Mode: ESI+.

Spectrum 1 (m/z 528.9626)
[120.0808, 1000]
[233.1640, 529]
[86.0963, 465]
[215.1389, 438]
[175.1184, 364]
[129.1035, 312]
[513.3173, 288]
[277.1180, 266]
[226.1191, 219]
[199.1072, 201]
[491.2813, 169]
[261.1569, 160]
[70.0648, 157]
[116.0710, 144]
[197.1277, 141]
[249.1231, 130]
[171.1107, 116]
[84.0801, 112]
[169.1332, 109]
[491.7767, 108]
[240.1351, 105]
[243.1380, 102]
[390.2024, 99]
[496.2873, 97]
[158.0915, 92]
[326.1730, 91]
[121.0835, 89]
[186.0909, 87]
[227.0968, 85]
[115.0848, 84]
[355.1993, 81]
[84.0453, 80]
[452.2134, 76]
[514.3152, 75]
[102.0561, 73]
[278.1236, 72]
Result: Fragments with one fitting formula: 120.0808 C8H10N+, 116.0710 C5H10NO2+, 86.0963 C5H12N+, 70.0648 C4H8N+. No formula scored well. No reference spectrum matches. Retention 202 s.

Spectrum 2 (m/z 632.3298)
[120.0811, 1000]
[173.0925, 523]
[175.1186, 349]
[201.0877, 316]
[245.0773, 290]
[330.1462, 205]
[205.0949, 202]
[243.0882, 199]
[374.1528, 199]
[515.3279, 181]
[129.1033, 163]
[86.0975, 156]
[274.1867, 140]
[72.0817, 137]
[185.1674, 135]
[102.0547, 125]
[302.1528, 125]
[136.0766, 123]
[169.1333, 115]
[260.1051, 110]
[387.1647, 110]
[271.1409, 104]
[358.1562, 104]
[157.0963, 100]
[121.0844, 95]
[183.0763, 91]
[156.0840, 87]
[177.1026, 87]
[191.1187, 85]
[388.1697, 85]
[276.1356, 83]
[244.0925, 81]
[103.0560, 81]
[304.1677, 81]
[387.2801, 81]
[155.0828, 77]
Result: Fragments with one fitting formula: 173.0925 C7H13N2O3+, 120.0811 C8H10N+, 102.0547 C4H8NO2+. No formula scored well. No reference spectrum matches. Retention 216 s.

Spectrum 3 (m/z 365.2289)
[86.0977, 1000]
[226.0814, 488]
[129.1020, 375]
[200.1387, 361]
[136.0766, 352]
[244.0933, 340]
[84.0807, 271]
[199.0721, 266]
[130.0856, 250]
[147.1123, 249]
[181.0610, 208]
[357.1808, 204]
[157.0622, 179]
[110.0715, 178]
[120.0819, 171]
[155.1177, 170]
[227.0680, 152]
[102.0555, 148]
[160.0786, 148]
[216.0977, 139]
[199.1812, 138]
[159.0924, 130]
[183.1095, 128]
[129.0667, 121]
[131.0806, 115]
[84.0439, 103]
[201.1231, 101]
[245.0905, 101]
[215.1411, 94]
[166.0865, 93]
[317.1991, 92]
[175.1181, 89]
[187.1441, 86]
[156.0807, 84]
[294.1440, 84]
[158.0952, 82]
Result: Fragments with one fitting formula: 159.0924 C10H11N2+, 156.0807 C11H10N+, 110.0715 C5H8N3+, 102.0555 C4H8NO2+, 84.0807 C5H10N+, 84.0439 C4H6NO+. No formula scored well. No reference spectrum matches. Retention 178 s.

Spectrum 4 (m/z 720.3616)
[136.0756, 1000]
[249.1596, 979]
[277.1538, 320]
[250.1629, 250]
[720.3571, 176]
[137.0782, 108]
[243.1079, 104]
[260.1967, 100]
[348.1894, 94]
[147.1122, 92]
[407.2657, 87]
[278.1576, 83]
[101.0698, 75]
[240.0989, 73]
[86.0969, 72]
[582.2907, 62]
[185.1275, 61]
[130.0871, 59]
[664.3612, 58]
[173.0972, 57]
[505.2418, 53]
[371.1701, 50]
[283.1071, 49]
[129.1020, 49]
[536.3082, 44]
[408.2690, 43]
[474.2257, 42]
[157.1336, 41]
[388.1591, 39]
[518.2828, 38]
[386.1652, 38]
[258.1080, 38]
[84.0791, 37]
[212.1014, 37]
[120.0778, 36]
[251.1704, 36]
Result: Fragments with one fitting formula: 136.0756 C8H10NO+, 86.0969 C5H12N+. No formula scored well. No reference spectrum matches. Retention 196 s.

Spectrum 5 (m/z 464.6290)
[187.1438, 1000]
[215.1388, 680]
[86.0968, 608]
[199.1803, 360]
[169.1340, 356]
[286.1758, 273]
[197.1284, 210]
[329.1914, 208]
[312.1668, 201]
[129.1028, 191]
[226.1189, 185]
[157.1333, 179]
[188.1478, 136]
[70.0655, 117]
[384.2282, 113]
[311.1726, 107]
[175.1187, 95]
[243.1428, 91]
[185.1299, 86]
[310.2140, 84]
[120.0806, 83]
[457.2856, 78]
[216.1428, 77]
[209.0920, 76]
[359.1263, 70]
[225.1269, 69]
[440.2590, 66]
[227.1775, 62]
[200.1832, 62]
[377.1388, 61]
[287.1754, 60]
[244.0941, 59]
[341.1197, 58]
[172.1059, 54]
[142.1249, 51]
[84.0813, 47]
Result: Fragments with one fitting formula: 169.1340 C9H17N2O+, 129.1028 C6H13N2O+, 120.0806 C8H10N+, 86.0968 C5H12N+, 70.0655 C4H8N+. No formula scored well. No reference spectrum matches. Retention 215 s.

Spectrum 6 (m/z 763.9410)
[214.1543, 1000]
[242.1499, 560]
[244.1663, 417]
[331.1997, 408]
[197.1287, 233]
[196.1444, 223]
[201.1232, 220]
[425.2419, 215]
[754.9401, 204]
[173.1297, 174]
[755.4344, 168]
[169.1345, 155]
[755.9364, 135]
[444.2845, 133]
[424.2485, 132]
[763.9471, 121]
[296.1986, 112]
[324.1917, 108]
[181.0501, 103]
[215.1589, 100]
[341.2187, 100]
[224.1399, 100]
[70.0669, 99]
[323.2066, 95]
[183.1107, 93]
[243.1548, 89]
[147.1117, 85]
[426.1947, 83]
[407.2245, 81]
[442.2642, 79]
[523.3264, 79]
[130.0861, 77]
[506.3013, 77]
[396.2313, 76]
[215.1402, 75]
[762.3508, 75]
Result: Fragments with one fitting formula: 130.0861 C6H12NO2+. No formula scored well. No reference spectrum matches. Retention 220 s.

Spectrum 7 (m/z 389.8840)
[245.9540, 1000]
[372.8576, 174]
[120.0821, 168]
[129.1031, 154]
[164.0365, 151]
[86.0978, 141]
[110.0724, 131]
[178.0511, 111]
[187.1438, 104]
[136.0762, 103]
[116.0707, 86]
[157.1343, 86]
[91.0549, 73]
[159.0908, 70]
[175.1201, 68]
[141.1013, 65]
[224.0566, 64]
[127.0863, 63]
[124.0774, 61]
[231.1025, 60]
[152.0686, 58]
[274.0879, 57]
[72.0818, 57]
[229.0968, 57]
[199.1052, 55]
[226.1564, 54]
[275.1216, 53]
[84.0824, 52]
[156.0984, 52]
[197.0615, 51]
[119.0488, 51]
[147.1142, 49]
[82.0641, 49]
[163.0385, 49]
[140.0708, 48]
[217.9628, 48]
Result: Losses from the precursor: NH3 to 372.8576. Fragments with one fitting formula: 157.1343 C8H17N2O+, 136.0762 C8H10NO+, 116.0707 C5H10NO2+, 91.0549 C7H7+. No formula scored well. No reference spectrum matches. Retention 179 s.

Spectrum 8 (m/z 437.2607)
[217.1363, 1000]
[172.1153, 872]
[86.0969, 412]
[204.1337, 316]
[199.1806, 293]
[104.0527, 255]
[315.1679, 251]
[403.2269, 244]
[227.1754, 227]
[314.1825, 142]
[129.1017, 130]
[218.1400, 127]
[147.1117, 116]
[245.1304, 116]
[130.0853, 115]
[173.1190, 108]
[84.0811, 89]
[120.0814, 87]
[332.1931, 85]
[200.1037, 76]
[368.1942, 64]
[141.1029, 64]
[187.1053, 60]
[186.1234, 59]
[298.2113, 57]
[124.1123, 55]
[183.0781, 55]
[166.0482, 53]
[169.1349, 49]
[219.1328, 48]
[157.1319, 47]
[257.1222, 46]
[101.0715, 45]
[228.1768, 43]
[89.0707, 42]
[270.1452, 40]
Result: Tentative composition C18H37N4O8+. Another ion of the same compound would help confirm this. Retention 186 s.

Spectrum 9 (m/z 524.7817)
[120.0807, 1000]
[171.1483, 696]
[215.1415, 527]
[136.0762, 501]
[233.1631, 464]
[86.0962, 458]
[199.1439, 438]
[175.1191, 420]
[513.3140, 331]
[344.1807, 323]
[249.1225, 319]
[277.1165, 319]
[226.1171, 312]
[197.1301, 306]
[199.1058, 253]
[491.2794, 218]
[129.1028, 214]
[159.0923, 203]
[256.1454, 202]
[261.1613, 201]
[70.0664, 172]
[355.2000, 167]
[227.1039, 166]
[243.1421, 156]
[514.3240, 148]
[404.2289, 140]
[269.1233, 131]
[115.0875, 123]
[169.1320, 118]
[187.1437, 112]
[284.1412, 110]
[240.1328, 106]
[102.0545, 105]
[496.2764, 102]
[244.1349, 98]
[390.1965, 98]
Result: Fragments with one fitting formula: 159.0923 C10H11N2+, 136.0762 C8H10NO+, 129.1028 C6H13N2O+, 120.0807 C8H10N+, 86.0962 C5H12N+. No formula scored well. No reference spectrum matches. Retention 201 s.

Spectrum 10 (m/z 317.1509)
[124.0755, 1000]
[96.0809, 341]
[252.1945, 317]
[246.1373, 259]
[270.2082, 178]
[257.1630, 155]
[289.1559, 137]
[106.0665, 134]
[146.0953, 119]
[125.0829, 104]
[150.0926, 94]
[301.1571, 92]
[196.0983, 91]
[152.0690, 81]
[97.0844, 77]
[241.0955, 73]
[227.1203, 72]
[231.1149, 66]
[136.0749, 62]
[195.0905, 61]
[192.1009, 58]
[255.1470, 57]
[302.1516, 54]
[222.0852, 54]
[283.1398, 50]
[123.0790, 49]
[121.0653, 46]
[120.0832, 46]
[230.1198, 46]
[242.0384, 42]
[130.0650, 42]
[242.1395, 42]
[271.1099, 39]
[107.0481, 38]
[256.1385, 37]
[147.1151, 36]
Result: Losses from the precursor: CO to 289.1559. Fragments with one fitting formula: 124.0755 C7H10NO+, 96.0809 C6H10N+. No formula scored well. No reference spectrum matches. Retention 211 s.

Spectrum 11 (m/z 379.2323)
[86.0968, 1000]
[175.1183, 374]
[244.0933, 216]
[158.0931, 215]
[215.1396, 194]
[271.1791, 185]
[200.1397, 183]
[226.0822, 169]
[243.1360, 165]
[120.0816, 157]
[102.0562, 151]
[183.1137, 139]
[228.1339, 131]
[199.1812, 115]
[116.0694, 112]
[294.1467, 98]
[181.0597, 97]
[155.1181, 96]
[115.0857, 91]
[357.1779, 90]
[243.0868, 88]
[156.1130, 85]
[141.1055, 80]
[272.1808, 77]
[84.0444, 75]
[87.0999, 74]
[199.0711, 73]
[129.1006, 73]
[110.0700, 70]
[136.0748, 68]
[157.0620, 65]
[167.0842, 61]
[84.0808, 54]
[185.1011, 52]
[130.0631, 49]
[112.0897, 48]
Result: Fragments with one fitting formula: 156.1130 C7H14N3O+, 155.1181 C8H15N2O+, 86.0968 C5H12N+, 84.0808 C5H10N+, 84.0444 C4H6NO+. No formula scored well. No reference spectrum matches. Retention 178 s.

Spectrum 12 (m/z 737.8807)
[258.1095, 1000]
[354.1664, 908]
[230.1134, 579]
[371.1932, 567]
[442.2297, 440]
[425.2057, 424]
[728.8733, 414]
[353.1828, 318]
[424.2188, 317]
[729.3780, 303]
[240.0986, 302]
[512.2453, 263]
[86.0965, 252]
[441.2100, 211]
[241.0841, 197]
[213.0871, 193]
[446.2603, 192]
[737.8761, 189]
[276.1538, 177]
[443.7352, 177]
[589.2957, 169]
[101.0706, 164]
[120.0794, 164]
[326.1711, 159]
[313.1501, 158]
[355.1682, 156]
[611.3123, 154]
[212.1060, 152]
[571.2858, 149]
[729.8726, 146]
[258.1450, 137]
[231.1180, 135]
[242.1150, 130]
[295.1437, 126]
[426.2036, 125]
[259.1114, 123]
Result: Fragments with one fitting formula: 101.0706 C4H9N2O+, 86.0965 C5H12N+. No formula scored well. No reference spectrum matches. Retention 197 s.

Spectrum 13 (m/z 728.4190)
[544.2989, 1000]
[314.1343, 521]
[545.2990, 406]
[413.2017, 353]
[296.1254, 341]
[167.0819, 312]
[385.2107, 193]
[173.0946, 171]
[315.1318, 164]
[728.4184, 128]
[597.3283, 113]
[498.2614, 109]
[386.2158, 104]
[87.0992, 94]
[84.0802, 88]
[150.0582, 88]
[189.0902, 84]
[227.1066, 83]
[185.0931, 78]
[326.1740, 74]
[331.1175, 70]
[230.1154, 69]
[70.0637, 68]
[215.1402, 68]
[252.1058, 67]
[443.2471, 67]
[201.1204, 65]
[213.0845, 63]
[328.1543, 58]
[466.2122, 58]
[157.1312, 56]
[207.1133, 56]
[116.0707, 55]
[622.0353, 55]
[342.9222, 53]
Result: Fragments with one fitting formula: 167.0819 C8H11N2O2+, 116.0707 C5H10NO2+. No formula scored well. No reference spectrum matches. Retention 211 s.

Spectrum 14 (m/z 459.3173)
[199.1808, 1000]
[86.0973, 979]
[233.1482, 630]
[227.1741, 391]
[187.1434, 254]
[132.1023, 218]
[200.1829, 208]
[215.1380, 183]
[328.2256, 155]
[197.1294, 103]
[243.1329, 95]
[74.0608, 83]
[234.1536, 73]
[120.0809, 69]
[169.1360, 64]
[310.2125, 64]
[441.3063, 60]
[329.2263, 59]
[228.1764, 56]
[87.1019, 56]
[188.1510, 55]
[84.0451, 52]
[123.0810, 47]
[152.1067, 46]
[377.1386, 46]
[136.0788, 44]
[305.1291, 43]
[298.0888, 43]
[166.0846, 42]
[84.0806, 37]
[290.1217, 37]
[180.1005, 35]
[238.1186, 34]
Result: C22H43N4O6+; most likely C22H42N4O6 as [M+H]+. No structure assigned. This scan alone may not settle the call. Retention 219 s.
Fragment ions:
  74.0608 C3H8NO+
  84.0451 C4H6NO+
  86.0973 C5H12N+
  120.0809 C8H10N+
  123.0810 C8H11O+
  132.1023 C6H14NO2+
  152.1067 C9H14NO+
  187.1434 C9H19N2O2+
  197.1294 C10H17N2O2+
  199.1808 C11H23N2O+
  310.2125 C16H28N3O3+
  441.3063 C22H41N4O5+ loss of H2O

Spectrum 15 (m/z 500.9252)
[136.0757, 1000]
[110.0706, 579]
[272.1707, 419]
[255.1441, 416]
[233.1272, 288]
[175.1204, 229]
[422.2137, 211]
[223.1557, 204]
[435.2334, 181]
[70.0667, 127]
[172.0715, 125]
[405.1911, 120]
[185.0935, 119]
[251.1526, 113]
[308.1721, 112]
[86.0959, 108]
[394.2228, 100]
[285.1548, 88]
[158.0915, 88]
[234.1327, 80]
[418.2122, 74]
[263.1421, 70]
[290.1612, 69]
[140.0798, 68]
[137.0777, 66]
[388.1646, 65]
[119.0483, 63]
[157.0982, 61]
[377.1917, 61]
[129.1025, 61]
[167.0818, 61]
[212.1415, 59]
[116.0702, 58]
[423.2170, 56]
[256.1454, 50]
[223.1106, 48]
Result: Fragments with one fitting formula: 172.0715 C6H10N3O3+, 167.0818 C8H11N2O2+, 136.0757 C8H10NO+, 129.1025 C6H13N2O+, 116.0702 C5H10NO2+. No formula scored well. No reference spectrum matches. Retention 203 s.

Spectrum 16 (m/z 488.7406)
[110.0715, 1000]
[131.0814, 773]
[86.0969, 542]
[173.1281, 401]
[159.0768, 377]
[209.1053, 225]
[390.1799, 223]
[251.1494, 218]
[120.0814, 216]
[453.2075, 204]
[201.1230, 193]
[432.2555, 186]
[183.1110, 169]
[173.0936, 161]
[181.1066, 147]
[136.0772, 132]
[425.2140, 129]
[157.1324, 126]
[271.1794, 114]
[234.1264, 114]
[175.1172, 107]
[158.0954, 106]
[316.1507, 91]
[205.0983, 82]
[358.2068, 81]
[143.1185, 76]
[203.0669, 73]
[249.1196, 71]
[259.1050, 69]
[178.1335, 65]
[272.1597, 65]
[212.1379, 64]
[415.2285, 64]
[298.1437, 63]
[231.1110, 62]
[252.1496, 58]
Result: Fragments with one fitting formula: 159.0768 C6H11N2O3+, 143.1185 C7H15N2O+, 131.0814 C5H11N2O2+, 120.0814 C8H10N+, 110.0715 C5H8N3+, 86.0969 C5H12N+. No formula scored well. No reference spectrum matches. Retention 196 s.

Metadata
Organism: Acinonyx jubatus
Acquired on: maXis
Study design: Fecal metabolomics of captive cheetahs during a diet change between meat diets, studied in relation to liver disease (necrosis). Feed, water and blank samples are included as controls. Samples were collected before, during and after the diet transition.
Sample metadata: method: C18 positive ESI maXis; health: healthy; material: feces; time: DAY 102
Data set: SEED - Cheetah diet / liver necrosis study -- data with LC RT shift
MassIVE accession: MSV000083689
